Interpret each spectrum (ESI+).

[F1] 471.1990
161.057 <10> 163.073 <9>
171.076 <6> 183.081 <7>(C13H11O+)
195.101 <6>(C11H15O3+) 229.087 <11>(C14H13O3+)
235.074 <9>(C16H11O2+) 237.084 <7>
265.102 <6> 277.132 <8>
309.148 <100>(C20H21O3+) 310.151 <19>
371.235 <6> 469.270 <12>
Assignment: Ion formula probably C26H31O8+. Elutes at 4.0 min.

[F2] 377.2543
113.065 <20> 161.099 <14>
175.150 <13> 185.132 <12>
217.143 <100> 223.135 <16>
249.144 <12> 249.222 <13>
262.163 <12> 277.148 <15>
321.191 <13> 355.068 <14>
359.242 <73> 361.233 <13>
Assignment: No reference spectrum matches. Candidate ion formulas, none certain: C20H33N4O3+ 0.41. Mass differences fit H2O to 359.242, C4H8 to 321.191. Elutes at 4.0 min.

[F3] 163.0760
103.048 <6> 105.032 <24>(C7H5O+ (loss of C3H6O))
122.831 <2> 147.040 <11>
163.075 <100>(C10H11O2+ precursor)
Assignment: Ion formula probably C10H11O2+. Elutes at 4.0 min.
Possible structures for C10H10O2 [M+H]+ (probability): 2-ethyl-1-benzofuran-7-ol, CCc1cc2cccc(O)c2o1 (18%); Benzoylacetone, CC(=O)CC(=O)c1ccccc1 (4%); Allyl benzoate, C=CCOC(=O)c1ccccc1 (4%); none of these (74%)

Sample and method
Species: Homo sapiens
Mass spectrometer: maXis
Preparation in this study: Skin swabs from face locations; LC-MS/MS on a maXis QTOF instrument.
Treatment: Colgate facial cleanser
Time: day 14, 24 hours after use
Material: facial skin swab
Title: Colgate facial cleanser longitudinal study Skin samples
Keywords: Facial cleanser, skin, temporal
